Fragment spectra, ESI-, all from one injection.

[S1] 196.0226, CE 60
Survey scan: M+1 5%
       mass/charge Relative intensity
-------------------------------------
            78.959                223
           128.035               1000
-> Likely formula C5H7NO3 ([M-H+HCOONa]-, ion C6H7NNaO5-). Another ion of the same compound would help confirm this. (p = 0.82). Observed at 0.8 min.
Annotated peaks: 128.035 C5H6NO3- loss of CHNaO2

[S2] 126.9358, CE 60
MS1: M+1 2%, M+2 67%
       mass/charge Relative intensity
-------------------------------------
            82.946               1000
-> Tentatively Dichloroacetic acid, O=C(O)C(Cl)Cl (C2H2Cl2O2, [M-H]-). (p = 0.60). Observed at 0.9 min.
Annotated peaks: 82.946 CHCl2- loss of CO2
Candidates for C2H2Cl2O2 [M-H]-, with the chance of each: Dichloroacetic acid, O=C(O)C(Cl)Cl: 60%; 2,2-dichloroethene-1,1-diol, OC(O)=C(Cl)Cl: 8%; other: 32%

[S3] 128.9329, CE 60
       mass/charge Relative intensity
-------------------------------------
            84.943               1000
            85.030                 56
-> Ion formula probably C2HCl2O2-. What was isolated is the M+2 isotope of that ion. The spectrum may be mixed. Observed at 0.9 min.

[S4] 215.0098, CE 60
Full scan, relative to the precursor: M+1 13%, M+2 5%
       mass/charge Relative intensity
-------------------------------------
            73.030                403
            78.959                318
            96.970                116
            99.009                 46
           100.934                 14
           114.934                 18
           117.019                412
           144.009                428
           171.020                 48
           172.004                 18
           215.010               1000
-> Likely formula C10H4N2O4 ([M-H]-, ion C10H3N2O4-). Observed at 0.9 min.

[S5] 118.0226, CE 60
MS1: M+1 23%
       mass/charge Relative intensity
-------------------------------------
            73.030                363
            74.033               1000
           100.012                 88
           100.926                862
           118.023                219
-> Composition C4H5O4-; not identified further. What was isolated is the M+1 isotope of that ion. Observed at 0.9 min.

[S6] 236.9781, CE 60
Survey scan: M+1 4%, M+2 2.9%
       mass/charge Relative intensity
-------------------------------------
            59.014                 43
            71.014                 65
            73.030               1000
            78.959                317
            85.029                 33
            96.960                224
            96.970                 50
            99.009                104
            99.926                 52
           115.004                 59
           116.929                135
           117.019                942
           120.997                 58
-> Likely formula C4H9O8P ([M+Na-2H]-, ion C4H7NaO8P-). Another ion of the same compound would help confirm this. (p = 0.89). Observed at 0.9 min.
Annotated peaks: 117.019 C4H5O4-; 115.004 C4H3O4-; 99.009 C4H3O3-; 96.970 H2O4P-; 78.959 O3P-; 73.030 C3H5O2-; 71.014 C3H3O2-; 59.014 C2H3O2-

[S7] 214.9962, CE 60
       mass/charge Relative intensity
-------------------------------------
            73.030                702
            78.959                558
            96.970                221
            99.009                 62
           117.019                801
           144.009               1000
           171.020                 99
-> Composition C4H8O8P-; not identified further. (p = 0.96) The spectrum may be mixed. Observed at 0.9 min.
Annotated peaks: 117.019 C4H5O4- loss of H3PO4; 99.009 C4H3O3-; 96.970 H2O4P-; 78.959 O3P-; 73.030 C3H5O2-

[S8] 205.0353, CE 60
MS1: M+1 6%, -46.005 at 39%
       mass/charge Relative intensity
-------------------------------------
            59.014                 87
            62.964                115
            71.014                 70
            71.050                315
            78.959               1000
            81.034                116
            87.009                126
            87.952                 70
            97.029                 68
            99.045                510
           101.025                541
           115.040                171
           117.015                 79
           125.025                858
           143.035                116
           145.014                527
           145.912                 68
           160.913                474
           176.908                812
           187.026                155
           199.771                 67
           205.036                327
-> Composition C7H9O7-; not identified further. (p = 1.00). Observed at 0.9 min.
Annotated peaks: 205.036 precursor; 187.026 C7H7O6- loss of H2O; 145.014 C5H5O5- loss of C2H4O2; 143.035 C6H7O4- loss of CH2O3; 125.025 C6H5O3- loss of CH4O4; 115.040 C5H7O3- loss of C2H2O4; 101.025 C4H5O3-; 99.045 C5H7O2-; 97.029 C5H5O2-; 87.009 C3H3O3-; 81.034 C5H5O-; 71.050 C4H7O-; 71.014 C3H3O2-; 59.014 C2H3O2-

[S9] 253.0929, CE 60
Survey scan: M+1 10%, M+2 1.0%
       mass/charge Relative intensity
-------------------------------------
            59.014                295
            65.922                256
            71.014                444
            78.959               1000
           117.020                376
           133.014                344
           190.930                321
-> Likely formula C9H18O8 ([M-H]-, ion C9H17O8-). Much of the strong signal is not assigned to this ion. Observed at 1.0 min.

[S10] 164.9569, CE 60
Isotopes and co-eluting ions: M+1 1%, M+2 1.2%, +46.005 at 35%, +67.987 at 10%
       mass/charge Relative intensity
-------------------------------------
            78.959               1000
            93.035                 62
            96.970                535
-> Tentatively dihydroxymethyl dihydrogen phosphate, O=P(O)(O)OC(O)O or a related isomer (CH5O6P, [M+Na-2H]-). Another ion of the same compound would help confirm this. (p = 0.51). Observed at 1.0 min.
Annotated peaks: 96.970 H2O4P- loss of CHNaO2; 78.959 O3P- loss of CH3NaO3

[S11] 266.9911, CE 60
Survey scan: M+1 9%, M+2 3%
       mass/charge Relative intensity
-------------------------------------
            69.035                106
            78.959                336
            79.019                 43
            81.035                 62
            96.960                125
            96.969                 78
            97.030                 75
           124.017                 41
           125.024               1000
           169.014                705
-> Losses from the precursor: H3PO4 to 169.014. Ranked ion formulas (unconfirmed): C7H8O9P-, score 0.88. Top candidate: [M-H]- of C7H9O9P. Assuming C7H8O9P-: fragments: 169.014 C7H5O5-, 125.024 C6H5O3-, 97.030 C5H5O2-, 96.969 H2O4P-, 81.035 C5H5O-, 79.019 C5H3O-, 78.959 O3P-, 69.035 C4H5O-. Observed at 1.0 min.

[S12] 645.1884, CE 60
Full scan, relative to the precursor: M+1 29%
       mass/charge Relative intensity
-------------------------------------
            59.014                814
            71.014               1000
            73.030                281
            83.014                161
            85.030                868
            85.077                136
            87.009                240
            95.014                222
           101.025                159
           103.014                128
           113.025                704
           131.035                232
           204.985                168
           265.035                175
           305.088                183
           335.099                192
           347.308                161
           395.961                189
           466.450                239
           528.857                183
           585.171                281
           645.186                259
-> Ion formula probably C24H37O20-. (p = 0.74). Observed at 1.1 min.
Annotated peaks: 645.186 precursor; 335.099 C13H19O10-; 305.088 C12H17O9-; 265.035 C12H9O7-; 131.035 C5H7O4-; 113.025 C5H5O3-; 101.025 C4H5O3-; 95.014 C5H3O2-; 87.009 C3H3O3-; 85.030 C4H5O2-; 83.014 C4H3O2-; 73.030 C3H5O2-; 71.014 C3H3O2-; 59.014 C2H3O2-

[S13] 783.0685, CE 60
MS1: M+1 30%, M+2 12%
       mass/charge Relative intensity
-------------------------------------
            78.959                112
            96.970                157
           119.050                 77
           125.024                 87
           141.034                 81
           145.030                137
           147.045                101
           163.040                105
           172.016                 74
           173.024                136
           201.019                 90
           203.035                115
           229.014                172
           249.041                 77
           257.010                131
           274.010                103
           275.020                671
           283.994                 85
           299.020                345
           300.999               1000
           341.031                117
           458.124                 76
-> Tentatively Casuariin, O=C1OCC(O)C(C2OC(=O)c3cc(O)c(O)c(O)c3-c3c(O)c(O)c(O)c4c3C(=O)OC2C4O)OC(=O)c2cc(O)c(O)c(O)c2-c2c1cc(O)c(O)c2O or a related isomer (C34H24O22, [M-H]-). (p = 0.51). Observed at 1.1 min.
Annotated peaks: 341.031 C17H9O8-; 275.020 C13H7O7-; 249.041 C12H9O6-; 203.035 C11H7O4-; 163.040 C9H7O3-; 147.045 C9H7O2-; 145.030 C9H5O2-; 125.024 C6H5O3-; 119.050 C8H7O-
Candidates for C34H24O22 [M-H]-, with the chance of each: Pedunculagin, O=C1OCC2OC(O)C3OC(=O)c4cc(O)c(O)c(O)c4-c4c(cc(O)c(O)c4O)C(=O)OC3C2OC(=O)c2cc(O)c(O)c(O)c2-c2c1cc(O)c(O)c2O: 27%; Casuariin, O=C1OCC(O)C(C2OC(=O)c3cc(O)c(O)c(O)c3-c3c(O)c(O)c(O)c4c3C(=O)OC2C4O)OC(=O)c2cc(O)c(O)c(O)c2-c2c1cc(O)c(O)c2O: 11%; other: 62%

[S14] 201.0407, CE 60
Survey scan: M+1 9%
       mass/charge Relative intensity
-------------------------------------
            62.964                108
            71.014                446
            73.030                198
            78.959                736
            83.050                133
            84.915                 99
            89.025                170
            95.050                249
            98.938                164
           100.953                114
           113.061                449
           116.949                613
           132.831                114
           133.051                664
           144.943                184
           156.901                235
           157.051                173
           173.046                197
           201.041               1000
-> Likely formula C8H10O6 ([M-H]-, ion C8H9O6-). (p = 0.80). Observed at 1.2 min.
Annotated peaks: 201.041 precursor; 173.046 C7H9O5- loss of CO; 157.051 C7H9O4- loss of CO2; 113.061 C6H9O2- loss of C2O4; 95.050 C6H7O-; 89.025 C3H5O3-; 83.050 C5H7O-; 73.030 C3H5O2-; 71.014 C3H3O2-
Candidates for C8H10O6 [M-H]-, with the chance of each: pent-1-ene-1,2,4-tricarboxylic acid, CC(CC(=CC(=O)O)C(=O)O)C(=O)O: 18%; CC(C(=O)O)C1(C(=O)O)CCC(=O)O1 (in silico): 6%; other: 76%

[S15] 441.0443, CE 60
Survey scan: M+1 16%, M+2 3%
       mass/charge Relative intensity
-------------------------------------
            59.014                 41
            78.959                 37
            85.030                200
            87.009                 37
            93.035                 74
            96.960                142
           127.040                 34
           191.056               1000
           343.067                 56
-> Fragments with one fitting formula: 93.035 C6H5O-, 85.030 C4H5O2-. Observed at 1.3 min.

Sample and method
Acquired on: Thermo Q Exactive Orbitrap
Study design: Holm oak seedlings from two populations were either kept well watered and uninoculated or exposed to combined stress (Phytophthora cinnamomi inoculation plus withheld water). Leaf metabolomes were compared on day 12 to find pathways tied to pathogen and drought response.
Run type: pooled QC
Method: negative mode
Run details: material: Plant; chromatography: Reversed phase; ACQUITY UPLC BEH C18 (100 x 2.1mm,1.7um)
Dataset: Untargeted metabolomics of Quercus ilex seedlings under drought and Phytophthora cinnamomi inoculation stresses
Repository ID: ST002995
